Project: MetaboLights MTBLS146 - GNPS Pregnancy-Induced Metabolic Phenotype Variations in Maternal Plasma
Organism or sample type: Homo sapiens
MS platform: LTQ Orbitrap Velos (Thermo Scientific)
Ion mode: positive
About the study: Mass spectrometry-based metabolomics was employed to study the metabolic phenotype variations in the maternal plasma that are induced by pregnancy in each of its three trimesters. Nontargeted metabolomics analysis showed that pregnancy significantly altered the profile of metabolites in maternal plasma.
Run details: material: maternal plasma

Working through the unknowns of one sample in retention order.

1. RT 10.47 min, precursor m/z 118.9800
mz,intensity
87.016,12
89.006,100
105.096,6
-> Likely inorganic or metal-containing ion. A better scan would help confirm this. Estimated probability 0.78.

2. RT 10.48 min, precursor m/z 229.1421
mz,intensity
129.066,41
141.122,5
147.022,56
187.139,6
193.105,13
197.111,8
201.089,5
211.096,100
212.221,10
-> Tentative composition C12H21O4+. A better scan would help confirm this. Some main peaks are unassigned, so the spectrum may be mixed.

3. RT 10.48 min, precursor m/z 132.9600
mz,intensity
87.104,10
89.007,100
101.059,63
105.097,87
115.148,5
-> Likely inorganic or metal-containing ion. A better scan would help confirm this. Estimated probability 0.78.

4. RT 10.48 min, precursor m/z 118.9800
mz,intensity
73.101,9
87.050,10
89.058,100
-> Likely inorganic or metal-containing ion. A better scan would help confirm this. Estimated probability 0.78.

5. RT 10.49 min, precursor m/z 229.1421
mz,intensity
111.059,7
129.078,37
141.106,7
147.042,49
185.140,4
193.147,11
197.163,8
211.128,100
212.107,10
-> Tentative composition C12H21O4+. A better scan would help confirm this. Some main peaks are unassigned, so the spectrum may be mixed.

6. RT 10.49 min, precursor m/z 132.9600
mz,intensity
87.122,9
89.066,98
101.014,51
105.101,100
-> Likely inorganic or metal-containing ion. A better scan would help confirm this. Estimated probability 0.78.

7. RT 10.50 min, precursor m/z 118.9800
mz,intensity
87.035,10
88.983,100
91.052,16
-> Likely inorganic or metal-containing ion. A better scan would help confirm this. Estimated probability 0.78.

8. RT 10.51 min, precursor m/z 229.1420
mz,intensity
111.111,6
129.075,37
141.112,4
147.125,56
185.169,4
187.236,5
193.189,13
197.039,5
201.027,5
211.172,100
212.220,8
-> Tentative composition C12H21O4+. A better scan would help confirm this. Some main peaks are unassigned, so the spectrum may be mixed.

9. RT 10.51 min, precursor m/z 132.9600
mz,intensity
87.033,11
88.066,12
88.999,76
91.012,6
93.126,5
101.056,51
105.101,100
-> Likely inorganic or metal-containing ion. A better scan would help confirm this. Estimated probability 0.78.

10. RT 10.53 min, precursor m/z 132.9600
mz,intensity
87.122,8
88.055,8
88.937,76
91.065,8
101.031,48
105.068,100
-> Likely inorganic or metal-containing ion. A better scan would help confirm this. Estimated probability 0.78.

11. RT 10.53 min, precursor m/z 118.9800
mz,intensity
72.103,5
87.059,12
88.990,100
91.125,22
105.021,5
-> Likely inorganic or metal-containing ion. A better scan would help confirm this. Estimated probability 0.78.

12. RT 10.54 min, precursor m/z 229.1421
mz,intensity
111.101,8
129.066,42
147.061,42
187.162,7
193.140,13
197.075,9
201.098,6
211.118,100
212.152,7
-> Tentative composition C12H21O4+. A better scan would help confirm this. Some main peaks are unassigned, so the spectrum may be mixed.

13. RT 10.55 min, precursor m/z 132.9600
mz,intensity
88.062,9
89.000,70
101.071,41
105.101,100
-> Likely inorganic or metal-containing ion. A better scan would help confirm this. Estimated probability 0.78.

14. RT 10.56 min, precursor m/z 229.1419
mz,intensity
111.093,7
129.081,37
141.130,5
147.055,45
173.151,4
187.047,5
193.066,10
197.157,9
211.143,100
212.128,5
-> Tentative composition C12H21O4+. A better scan would help confirm this. Some main peaks are unassigned, so the spectrum may be mixed.

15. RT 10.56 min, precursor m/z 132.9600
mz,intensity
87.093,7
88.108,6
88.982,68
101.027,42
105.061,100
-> Likely inorganic or metal-containing ion. A better scan would help confirm this. Estimated probability 0.78.

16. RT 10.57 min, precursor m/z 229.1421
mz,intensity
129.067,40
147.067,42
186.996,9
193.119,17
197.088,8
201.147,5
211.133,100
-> Likely formula C12H20O4 ([M+H]+, ion C12H21O4+). Estimated probability 0.72.
Assigned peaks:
201.147 C11H21O3+ loss of CO
211.133 C12H19O3+ loss of H2O
